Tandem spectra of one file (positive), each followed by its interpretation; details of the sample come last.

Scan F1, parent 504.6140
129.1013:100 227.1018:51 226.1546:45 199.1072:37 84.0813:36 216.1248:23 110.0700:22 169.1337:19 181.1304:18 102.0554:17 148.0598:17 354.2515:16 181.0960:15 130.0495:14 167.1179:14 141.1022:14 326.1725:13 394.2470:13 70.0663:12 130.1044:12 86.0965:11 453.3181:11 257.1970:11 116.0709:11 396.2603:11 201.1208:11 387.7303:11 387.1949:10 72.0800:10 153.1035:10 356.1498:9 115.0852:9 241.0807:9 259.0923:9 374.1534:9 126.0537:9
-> By mass alone: 169.1337 C9H17N2O+, 167.1179 C9H15N2O+, 141.1022 C7H13N2O+, 130.0495 C5H8NO3+, 116.0709 C5H10NO2+, 115.0852 C5H11N2O+, 110.0700 C5H8N3+, 102.0554 C4H8NO2+, 86.0965 C5H12N+, 84.0813 C5H10N+, 72.0800 C4H10N+. Commonly read as 110.0700 (histidine immonium), 84.0813 (lysine or pipecolate immonium), though other structures fit. No formula scored well. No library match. tR 3.4 min.

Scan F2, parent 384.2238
156.0760:100[C6H10N3O2+] 129.1017:56[C6H13N2O+] 110.0716:46[C5H8N3+] 86.0964:32[C5H12N+] 239.1499:22[C11H19N4O2+ (C6H11NO3 lost)] 269.1600:18[C12H21N4O3+ (C5H9NO2 lost)] 240.1349:18 84.0816:11 157.0792:9 370.2456:9 173.1279:9[C8H17N2O2+] 353.2159:5 335.2047:5 130.1025:5 101.0719:5 102.0543:5[C4H8NO2+] 242.1494:5[C11H20N3O3+ (C6H10N2O2 lost)] 197.1302:4 131.1166:4 251.1491:4 130.0505:4 257.1603:4 222.1268:3 129.0663:3 136.0757:3 111.0913:3 112.0829:3 352.2364:3 334.2288:3 166.0613:3 213.1254:3 155.1153:3 223.1546:3 169.1329:3 254.1664:3 270.1817:3
-> Ion C17H30N5O5+, likely [M+H]+ of C17H29N5O5; structure open. tR 3.0 min.
Candidates for C17H29N5O5 [M+H]+, with the chance of each: CC(C)CC(NC(=O)C(N)C(C)CO)C(=O)NC(Cc1cnc[nH]1)C(=O)O (in silico) 14%; CCC(C)C(NC(=O)C(N)C(C)CO)C(=O)NC(Cc1cnc[nH]1)C(=O)O (in silico) 4%; none of these 82%

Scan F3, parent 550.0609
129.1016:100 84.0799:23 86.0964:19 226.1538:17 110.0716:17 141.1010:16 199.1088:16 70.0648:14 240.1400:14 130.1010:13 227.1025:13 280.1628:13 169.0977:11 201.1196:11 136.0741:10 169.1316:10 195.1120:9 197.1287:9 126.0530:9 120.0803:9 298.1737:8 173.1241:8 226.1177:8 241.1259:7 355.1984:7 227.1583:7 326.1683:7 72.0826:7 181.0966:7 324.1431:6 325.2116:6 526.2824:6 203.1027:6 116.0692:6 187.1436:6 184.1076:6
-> By mass alone: 120.0803 C8H10N+, 116.0692 C5H10NO2+, 86.0964 C5H12N+, 84.0799 C5H10N+, 70.0648 C4H8N+. Commonly read as 86.0964 (leucine or isoleucine immonium), 84.0799 (lysine or pipecolate immonium), though other structures fit. No formula scored well. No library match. tR 3.7 min.

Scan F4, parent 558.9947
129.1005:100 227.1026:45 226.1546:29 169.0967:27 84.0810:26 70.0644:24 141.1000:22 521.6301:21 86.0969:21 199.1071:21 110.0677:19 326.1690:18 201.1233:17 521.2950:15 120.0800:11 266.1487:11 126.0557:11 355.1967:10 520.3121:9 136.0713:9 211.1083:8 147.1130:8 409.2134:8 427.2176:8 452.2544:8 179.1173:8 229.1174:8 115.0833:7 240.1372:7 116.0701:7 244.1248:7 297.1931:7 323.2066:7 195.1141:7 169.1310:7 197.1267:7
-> By mass alone: 120.0800 C8H10N+, 116.0701 C5H10NO2+, 86.0969 C5H12N+, 84.0810 C5H10N+, 70.0644 C4H8N+. Commonly read as 86.0969 (leucine or isoleucine immonium), 84.0810 (lysine or pipecolate immonium), 70.0644 (proline immonium), though other structures fit. No formula scored well. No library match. tR 3.7 min.

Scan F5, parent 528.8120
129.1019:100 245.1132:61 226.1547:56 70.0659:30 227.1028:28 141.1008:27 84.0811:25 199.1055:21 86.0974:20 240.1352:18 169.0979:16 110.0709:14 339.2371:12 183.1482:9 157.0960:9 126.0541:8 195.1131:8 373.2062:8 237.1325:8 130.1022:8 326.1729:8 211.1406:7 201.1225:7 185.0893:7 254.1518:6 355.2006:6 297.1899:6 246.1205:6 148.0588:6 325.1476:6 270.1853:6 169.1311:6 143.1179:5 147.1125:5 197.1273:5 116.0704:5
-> By mass alone: 143.1179 C7H15N2O+, 116.0704 C5H10NO2+, 84.0811 C5H10N+. Commonly read as 84.0811 (lysine or pipecolate immonium), though other structures fit. No formula scored well. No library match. tR 3.6 min.

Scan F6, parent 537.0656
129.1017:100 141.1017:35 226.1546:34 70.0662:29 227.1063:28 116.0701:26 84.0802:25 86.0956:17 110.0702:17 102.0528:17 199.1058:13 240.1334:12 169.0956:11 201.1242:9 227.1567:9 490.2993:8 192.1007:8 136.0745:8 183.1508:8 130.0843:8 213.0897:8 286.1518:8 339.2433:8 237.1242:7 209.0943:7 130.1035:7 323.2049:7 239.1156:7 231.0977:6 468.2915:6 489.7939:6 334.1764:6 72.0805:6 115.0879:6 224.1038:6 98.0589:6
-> By mass alone: 116.0701 C5H10NO2+, 110.0702 C5H8N3+, 86.0956 C5H12N+, 84.0802 C5H10N+, 72.0805 C4H10N+. Commonly read as 110.0702 (histidine immonium), 86.0956 (leucine or isoleucine immonium), 84.0802 (lysine or pipecolate immonium), though other structures fit. No formula scored well. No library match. tR 3.7 min.

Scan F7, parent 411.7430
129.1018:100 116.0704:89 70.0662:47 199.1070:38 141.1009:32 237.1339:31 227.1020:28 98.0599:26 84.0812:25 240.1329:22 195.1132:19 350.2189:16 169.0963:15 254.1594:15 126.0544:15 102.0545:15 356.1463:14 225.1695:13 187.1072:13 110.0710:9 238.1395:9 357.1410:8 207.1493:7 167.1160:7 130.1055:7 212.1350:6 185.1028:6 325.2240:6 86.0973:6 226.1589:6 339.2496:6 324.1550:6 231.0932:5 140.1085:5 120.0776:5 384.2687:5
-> By mass alone: 116.0704 C5H10NO2+, 102.0545 C4H8NO2+, 98.0599 C5H8NO+, 84.0812 C5H10N+. Commonly read as 84.0812 (lysine or pipecolate immonium), though other structures fit. No formula scored well. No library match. tR 3.4 min.

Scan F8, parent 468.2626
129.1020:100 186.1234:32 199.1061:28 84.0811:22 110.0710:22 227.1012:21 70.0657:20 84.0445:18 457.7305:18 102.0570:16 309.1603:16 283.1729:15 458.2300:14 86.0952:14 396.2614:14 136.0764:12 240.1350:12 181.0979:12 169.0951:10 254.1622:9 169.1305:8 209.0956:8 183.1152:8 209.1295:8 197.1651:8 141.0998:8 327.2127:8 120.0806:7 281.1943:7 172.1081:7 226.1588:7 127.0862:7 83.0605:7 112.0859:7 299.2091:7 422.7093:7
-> By mass alone: 129.1020 C6H13N2O+, 120.0806 C8H10N+, 112.0859 C5H10N3+, 86.0952 C5H12N+, 84.0811 C5H10N+, 84.0445 C4H6NO+, 83.0605 C4H7N2+, 70.0657 C4H8N+. Commonly read as 84.0811 (lysine or pipecolate immonium), 84.0445 (glutamate or glutamine fragment), 70.0657 (proline immonium), though other structures fit. No formula scored well. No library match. tR 3.7 min.

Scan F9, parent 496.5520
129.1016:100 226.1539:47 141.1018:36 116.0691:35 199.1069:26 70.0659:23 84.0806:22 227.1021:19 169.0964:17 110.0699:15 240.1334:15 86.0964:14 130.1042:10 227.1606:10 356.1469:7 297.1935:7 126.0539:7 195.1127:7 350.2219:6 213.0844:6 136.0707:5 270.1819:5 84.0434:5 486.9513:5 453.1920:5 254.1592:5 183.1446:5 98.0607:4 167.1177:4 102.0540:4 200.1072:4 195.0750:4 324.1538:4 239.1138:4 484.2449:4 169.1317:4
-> By mass alone: 116.0691 C5H10NO2+, 86.0964 C5H12N+, 84.0806 C5H10N+, 84.0434 C4H6NO+. Commonly read as 84.0806 (lysine or pipecolate immonium), though other structures fit. No formula scored well. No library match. tR 3.7 min.

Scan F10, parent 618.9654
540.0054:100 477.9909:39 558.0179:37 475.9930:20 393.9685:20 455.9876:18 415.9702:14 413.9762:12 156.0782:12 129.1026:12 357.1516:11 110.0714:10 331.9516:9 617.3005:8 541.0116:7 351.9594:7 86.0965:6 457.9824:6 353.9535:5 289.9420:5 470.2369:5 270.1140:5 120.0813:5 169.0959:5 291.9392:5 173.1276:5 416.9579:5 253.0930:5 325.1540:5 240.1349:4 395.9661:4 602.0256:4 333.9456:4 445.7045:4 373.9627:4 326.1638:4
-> By mass alone: 129.1026 C6H13N2O+, 86.0965 C5H12N+. No formula scored well. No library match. tR 3.6 min.

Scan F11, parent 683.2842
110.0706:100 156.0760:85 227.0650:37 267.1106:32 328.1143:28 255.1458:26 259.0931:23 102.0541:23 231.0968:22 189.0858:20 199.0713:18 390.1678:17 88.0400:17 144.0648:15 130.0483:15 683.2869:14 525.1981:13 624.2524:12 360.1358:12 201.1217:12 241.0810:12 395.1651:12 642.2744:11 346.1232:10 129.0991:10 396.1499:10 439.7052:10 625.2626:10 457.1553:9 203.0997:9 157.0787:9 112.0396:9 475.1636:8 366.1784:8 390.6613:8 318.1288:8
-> By mass alone: 144.0648 C6H10NO3+, 112.0396 C5H6NO2+, 102.0541 C4H8NO2+. No formula scored well. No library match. tR 3.2 min.

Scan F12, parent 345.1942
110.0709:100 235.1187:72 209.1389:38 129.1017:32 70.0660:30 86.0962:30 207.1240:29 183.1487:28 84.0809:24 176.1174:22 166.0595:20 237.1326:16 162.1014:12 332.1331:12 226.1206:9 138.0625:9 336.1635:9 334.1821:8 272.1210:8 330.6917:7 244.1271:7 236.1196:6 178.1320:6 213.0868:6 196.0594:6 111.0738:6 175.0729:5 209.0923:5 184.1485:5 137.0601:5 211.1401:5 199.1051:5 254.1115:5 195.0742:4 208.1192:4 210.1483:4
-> By mass alone: 137.0601 C8H9O2+, 86.0962 C5H12N+, 84.0809 C5H10N+. Commonly read as 86.0962 (leucine or isoleucine immonium), 84.0809 (lysine or pipecolate immonium), though other structures fit. No formula scored well. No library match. tR 3.3 min.

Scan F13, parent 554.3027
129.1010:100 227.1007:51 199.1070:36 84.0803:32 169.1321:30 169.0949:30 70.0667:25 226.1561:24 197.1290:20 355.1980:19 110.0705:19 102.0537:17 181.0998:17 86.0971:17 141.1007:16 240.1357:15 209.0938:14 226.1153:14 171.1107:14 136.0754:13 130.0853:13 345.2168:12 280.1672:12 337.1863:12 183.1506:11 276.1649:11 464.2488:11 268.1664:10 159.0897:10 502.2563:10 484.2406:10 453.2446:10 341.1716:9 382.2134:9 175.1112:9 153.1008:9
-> By mass alone: 136.0754 C8H10NO+, 110.0705 C5H8N3+, 102.0537 C4H8NO2+, 84.0803 C5H10N+. Commonly read as 110.0705 (histidine immonium), 84.0803 (lysine or pipecolate immonium), though other structures fit. No formula scored well. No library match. tR 3.5 min.

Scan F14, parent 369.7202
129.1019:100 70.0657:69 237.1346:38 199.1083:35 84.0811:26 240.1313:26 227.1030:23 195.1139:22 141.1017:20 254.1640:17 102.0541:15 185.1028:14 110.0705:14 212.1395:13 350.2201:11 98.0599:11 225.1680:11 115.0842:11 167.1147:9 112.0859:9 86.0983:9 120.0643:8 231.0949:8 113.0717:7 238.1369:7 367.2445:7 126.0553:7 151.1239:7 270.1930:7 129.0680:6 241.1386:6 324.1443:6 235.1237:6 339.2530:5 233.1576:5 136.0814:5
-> By mass alone: 126.0553 C6H8NO2+, 120.0643 C4H10NO3+, 112.0859 C5H10N3+, 110.0705 C5H8N3+, 102.0541 C4H8NO2+, 98.0599 C5H8NO+, 84.0811 C5H10N+, 70.0657 C4H8N+. Commonly read as 84.0811 (lysine or pipecolate immonium), 70.0657 (proline immonium), though other structures fit. No formula scored well. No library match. tR 3.2 min.

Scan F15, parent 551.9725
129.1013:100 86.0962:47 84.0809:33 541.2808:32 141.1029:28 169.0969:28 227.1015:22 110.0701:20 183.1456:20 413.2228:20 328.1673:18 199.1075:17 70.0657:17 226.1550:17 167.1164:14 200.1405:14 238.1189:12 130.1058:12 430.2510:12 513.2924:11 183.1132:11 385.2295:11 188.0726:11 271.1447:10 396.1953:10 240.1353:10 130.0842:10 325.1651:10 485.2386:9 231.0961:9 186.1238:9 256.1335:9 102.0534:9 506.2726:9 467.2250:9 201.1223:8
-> By mass alone: 110.0701 C5H8N3+, 86.0962 C5H12N+, 84.0809 C5H10N+, 70.0657 C4H8N+. Commonly read as 110.0701 (histidine immonium), 86.0962 (leucine or isoleucine immonium), 84.0809 (lysine or pipecolate immonium), though other structures fit. No formula scored well. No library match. tR 3.4 min.

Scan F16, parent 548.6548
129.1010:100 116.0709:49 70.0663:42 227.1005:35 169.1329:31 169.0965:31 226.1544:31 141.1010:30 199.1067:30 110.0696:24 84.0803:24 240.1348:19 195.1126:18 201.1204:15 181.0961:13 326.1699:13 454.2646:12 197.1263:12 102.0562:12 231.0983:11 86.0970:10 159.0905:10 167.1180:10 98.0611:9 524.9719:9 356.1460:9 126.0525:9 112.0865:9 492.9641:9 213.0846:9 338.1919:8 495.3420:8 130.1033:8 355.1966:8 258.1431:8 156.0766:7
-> By mass alone: 167.1180 C9H15N2O+, 159.0905 C10H11N2+, 116.0709 C5H10NO2+, 86.0970 C5H12N+, 84.0803 C5H10N+. Commonly read as 84.0803 (lysine or pipecolate immonium), though other structures fit. No formula scored well. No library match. tR 3.4 min.

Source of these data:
Source given for the study: food metagenome
Acquired on: maXis
Study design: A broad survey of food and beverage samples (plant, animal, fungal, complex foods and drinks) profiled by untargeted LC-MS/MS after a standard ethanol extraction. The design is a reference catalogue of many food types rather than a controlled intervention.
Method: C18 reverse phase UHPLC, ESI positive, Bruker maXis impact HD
Material: Turkey_light_meat_cooked_NS_as_to_skin_eaten
Setting: solid material, frozen
Food category: food_source_complex
Extract: ethanol-water (19:1)
Project: GFOP - Food - Beverage - Data set 1
MassIVE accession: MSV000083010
